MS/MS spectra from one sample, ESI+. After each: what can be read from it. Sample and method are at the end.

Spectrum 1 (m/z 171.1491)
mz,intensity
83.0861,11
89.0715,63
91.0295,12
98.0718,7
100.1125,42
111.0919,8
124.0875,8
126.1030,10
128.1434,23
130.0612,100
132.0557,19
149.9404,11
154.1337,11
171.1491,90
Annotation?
Tentative composition C9H19N2O+. Elutes at 6.2 min.

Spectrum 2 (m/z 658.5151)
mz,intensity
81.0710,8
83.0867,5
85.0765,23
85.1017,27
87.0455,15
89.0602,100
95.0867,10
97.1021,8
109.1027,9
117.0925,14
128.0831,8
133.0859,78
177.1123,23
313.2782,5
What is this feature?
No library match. No formula scored well. By mass alone: 133.0859 C6H13O3+, 89.0602 C4H9O2+, 85.1017 C6H13+, 85.0765 C4H9N2+. Elutes at 6.2 min.

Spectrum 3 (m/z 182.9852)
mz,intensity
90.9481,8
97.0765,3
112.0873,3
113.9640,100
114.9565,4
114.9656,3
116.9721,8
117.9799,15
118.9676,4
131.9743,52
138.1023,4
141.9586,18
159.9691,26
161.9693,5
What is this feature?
Likely inorganic or metal-containing ion. Estimated probability 0.80. Elutes at 6.3 min.

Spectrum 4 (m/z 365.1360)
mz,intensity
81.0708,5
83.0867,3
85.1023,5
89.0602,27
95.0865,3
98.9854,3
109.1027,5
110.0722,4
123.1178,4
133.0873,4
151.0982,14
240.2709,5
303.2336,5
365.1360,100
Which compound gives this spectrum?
Tentative composition C20H22NaO5+. Estimated probability 0.51. Elutes at 6.3 min.
Assigned peaks: 365.1360 C20H22NaO5+ precursor; 123.1178 C9H15+; 95.0865 C7H11+; 81.0708 C6H9+

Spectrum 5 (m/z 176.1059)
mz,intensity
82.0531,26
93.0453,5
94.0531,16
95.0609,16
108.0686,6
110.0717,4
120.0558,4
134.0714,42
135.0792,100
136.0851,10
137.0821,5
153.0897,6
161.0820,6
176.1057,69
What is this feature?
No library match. No formula scored well. By mass alone: 161.0820 C8H9N4+, 137.0821 C6H9N4+, 134.0714 C7H8N3+. Elutes at 6.3 min.

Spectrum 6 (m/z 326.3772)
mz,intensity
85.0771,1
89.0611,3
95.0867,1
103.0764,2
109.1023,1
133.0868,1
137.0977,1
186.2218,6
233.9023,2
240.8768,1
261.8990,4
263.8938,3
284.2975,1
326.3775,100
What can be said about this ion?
Ion formula C22H48N+; adduct and structure open. A better scan would help confirm this. Elutes at 6.3 min.

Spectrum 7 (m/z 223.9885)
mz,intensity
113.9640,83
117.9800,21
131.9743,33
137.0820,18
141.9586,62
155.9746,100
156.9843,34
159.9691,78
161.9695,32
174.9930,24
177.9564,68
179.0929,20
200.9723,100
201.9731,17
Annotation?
Likely inorganic or metal-containing ion. Estimated probability 0.80. Elutes at 6.3 min.

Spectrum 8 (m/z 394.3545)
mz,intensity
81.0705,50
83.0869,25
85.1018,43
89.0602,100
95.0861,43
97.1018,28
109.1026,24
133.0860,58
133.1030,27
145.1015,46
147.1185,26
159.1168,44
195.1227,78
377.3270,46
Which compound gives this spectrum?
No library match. No formula scored well. By mass alone: 159.1168 C12H15+, 145.1015 C11H13+, 133.0860 C6H13O3+, 97.1018 C7H13+, 95.0861 C7H11+, 89.0602 C4H9O2+. Elutes at 6.3 min.

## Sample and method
Source given for the study: drinking fountain
Acquired on: Q Exactive
Preparation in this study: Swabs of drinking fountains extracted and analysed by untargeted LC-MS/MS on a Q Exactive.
Setting: public drinking fountain
Material: drinking fountain swab
Study: Wide MS Course Human Habitat Group 5
Keywords: Metabolomics, Meta-metabolimcs
